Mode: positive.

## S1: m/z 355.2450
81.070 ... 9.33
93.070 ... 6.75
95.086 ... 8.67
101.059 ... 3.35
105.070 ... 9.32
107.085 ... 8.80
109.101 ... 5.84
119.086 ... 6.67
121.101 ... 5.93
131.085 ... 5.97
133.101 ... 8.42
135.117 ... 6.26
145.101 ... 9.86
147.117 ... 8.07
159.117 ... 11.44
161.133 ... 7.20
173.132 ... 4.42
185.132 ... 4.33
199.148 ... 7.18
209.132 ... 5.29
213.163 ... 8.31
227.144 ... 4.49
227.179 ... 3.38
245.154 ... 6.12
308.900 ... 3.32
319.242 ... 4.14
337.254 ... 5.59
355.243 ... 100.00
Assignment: Tentative formulas, best first: C24H35S+ (91% of fragment height). If C24H35S+: main product ions: 159.117 C12H15+, 145.101 C11H13+. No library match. RT = 4.4 min

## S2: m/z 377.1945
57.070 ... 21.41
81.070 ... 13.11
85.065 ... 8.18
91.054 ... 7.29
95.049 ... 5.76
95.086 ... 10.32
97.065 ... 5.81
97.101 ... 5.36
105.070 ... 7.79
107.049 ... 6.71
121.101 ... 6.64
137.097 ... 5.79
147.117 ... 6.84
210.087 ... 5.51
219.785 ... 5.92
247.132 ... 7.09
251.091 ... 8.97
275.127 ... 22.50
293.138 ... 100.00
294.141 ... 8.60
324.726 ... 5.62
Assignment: Likely formula C19H30O6 ([M+Na]+, ion C19H30NaO6+). This scan alone may not settle the call. RT = 4.6 min

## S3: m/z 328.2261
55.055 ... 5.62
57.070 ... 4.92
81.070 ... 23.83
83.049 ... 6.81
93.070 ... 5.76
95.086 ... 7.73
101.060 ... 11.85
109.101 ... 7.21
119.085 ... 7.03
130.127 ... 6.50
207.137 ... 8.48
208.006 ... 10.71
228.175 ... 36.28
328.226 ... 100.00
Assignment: Tentative composition C21H30NO2+. RT = 4.6 min

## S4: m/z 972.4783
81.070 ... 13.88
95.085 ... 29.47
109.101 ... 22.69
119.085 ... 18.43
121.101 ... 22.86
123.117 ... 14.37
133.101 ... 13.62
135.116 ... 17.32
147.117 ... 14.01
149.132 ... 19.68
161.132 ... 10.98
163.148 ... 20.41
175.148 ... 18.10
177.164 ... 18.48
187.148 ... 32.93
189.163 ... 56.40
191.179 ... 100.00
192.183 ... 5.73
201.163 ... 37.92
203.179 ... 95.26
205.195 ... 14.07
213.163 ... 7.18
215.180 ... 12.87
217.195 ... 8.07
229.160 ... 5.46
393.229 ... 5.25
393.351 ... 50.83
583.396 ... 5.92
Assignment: Main product ions: 203.179 C15H23+, 191.179 C14H23+, 189.163 C14H21+. [M+NH4]+ of C47H70O20; a weak lead is CC1(C)CCC2(C(=O)OC3OC(CO)C(O)C(O)C3O)CCC3(C)C(=CCC4C5(C)CCC(OC6OC(C(=O)O)C(O)C7OC(O)(C(=O)O)C(OCC(=O)O)OC67)C(C)(C)C5CCC43C)C2C1 or something close to it. RT = 4.7 min.
Structure candidates for C47H70O20 [M+NH4]+, most likely first: CC1(C)CCC2(C(=O)OC3OC(CO)C(O)C(O)C3O)CCC3(C)C(=CCC4C5(C)CCC(OC6OC(C(=O)O)C7OC(O)(C(=O)O)C(OCC(=O)O)OC7C6O)C(C)(C)C5CCC43C)C2C1 (24%); CC1(C)CCC2(C(=O)OC3OC(CO)C(O)C(O)C3O)CCC3(C)C(=CCC4C5(C)CCC(OC6OC(C(=O)O)C(O)C7OC(O)(C(=O)O)C(OCC(=O)O)OC67)C(C)(C)C5CCC43C)C2C1 (7%); something else (69%)

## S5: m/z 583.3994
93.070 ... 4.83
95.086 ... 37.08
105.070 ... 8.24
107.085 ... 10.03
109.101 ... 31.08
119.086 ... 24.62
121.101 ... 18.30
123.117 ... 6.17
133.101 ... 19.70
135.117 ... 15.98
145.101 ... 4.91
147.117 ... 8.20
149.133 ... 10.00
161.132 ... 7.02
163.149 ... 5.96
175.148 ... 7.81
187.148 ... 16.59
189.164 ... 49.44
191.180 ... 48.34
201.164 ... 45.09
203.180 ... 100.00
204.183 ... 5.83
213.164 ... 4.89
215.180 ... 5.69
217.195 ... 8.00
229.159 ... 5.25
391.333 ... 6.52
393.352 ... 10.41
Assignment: Tentative composition C36H55O6+. RT = 4.8 min

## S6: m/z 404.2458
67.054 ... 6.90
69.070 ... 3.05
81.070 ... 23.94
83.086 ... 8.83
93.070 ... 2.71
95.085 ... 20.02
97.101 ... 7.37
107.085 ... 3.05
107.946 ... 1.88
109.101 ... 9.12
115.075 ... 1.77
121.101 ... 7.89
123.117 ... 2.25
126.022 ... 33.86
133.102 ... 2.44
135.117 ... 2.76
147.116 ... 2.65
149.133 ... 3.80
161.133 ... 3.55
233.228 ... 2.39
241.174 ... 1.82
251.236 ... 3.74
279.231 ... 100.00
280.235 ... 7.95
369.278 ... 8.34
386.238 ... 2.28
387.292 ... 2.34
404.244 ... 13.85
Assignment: Main product ions: 279.231 C18H31O2+, 126.022 C2H8NO3S+, 81.070 C6H9+. Tentative composition C20H38NO5S+. RT = 5.6 min

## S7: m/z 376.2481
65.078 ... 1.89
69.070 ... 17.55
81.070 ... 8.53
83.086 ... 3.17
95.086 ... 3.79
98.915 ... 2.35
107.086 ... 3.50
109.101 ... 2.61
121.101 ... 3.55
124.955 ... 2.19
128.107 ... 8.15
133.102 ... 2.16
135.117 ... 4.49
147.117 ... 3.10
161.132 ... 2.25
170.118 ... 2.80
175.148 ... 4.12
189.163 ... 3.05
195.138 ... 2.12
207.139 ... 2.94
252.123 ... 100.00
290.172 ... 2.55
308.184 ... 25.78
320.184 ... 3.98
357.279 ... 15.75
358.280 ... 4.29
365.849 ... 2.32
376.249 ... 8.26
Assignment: Ion formula C22H34NO4+; adduct and structure open. This scan alone may not settle the call. RT = 5.7 min

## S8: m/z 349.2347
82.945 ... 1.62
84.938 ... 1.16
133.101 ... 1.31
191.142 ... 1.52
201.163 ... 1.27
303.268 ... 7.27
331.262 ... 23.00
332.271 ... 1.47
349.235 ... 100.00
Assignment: Tentative composition C19H34NaO4+. Another ion of the same compound would help confirm this. RT = 6.0 min

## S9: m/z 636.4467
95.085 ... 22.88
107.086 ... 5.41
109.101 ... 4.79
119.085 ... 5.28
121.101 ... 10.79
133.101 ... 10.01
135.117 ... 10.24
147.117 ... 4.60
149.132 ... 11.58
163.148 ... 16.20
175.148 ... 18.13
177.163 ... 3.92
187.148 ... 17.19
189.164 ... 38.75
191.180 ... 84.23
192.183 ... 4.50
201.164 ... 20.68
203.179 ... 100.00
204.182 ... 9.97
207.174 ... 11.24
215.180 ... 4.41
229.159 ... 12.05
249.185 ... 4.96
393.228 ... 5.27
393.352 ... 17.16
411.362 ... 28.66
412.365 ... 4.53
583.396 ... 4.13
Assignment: Main product ions: 203.179 C15H23+, 191.180 C14H23+, 189.164 C14H21+. Likely CC1(C)CCC2(C(=O)OC3OC(CO)C(O)C(O)C3O)CCC3(C)C(=CCC4C5(C)CCC(O)C(C)(C)C5CCC43C)C2C1 or a close isomer (C36H58O8, [M+NH4]+). Likely class: Prenol lipids. RT = 6.0 min

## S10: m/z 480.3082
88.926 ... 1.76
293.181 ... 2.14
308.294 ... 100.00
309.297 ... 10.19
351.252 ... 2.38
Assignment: Likely formula C23H46NO7P ([M+H]+, ion C23H47NO7P+). RT = 6.2 min.
Structure candidates for C23H46NO7P [M+H]+, most likely first: GP-NAE 18:1, CCCCCCCCC=CCCCCCCCC(=O)NCCOP(=O)(O)OCC(O)CO (79%); something else (21%)

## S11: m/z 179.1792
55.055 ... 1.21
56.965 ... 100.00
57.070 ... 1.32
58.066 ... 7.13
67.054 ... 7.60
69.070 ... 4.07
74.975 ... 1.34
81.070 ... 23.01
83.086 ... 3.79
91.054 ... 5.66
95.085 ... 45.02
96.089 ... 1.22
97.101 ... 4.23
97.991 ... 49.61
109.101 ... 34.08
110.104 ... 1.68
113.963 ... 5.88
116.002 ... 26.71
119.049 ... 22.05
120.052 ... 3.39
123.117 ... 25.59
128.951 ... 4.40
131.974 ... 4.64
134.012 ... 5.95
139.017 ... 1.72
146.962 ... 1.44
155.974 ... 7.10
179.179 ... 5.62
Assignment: Neutral losses: C4H8 to 123.117. Peaks explained: 123.117 C9H15+, 109.101 C8H13+, 97.101 C7H13+, 95.085 C7H11+, 81.070 C6H9+, 67.054 C5H7+. Ion formula C13H23+; adduct and structure open. Some main peaks are unassigned, so the spectrum may be mixed. RT = 6.2 min

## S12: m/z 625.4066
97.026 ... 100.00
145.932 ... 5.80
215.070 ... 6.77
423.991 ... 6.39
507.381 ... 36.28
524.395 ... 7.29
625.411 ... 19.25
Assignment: Tentative composition C36H58NaO7+. This scan alone may not settle the call. RT = 6.7 min

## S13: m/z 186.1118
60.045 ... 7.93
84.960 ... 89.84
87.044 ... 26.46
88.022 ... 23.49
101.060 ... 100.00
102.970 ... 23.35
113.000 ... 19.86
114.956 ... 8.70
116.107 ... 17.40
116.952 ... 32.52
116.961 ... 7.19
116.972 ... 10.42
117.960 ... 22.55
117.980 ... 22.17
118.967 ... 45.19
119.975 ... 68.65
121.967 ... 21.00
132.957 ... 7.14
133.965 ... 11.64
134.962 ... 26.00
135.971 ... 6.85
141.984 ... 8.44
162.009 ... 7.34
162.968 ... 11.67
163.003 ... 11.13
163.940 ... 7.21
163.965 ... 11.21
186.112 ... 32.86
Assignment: Likely inorganic or metal-containing ion. This scan alone may not settle the call. RT = 7.1 min

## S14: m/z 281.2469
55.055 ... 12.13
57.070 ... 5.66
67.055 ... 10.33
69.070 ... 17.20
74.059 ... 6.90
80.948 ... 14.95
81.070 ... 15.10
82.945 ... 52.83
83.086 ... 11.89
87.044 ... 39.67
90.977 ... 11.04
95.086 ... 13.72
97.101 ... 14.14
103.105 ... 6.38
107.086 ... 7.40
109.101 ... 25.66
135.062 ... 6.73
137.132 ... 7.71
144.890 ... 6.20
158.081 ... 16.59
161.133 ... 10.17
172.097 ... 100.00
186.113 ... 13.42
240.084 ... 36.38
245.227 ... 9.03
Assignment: Tentative composition C18H33O2+. Some main peaks are unassigned, so the spectrum may be mixed. RT = 7.4 min

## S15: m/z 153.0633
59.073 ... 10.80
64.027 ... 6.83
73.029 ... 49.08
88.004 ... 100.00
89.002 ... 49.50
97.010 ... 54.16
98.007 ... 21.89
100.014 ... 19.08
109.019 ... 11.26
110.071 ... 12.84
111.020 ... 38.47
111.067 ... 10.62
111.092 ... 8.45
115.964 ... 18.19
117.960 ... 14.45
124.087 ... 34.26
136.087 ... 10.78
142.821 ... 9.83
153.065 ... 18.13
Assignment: By mass alone: 73.029 C3H5O2+. No formula scored well. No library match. RT = 9.4 min

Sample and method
Source: Mus musculus
Mass spectrometer: Q Exactive
Study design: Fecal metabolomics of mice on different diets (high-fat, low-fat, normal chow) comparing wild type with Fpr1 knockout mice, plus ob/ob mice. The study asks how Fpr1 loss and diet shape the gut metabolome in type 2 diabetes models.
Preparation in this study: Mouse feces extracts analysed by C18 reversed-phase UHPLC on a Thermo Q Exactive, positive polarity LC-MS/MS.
Material: feces
Medium: normal chow diet
Genotype: wild type
Title: SEED - Fpr1
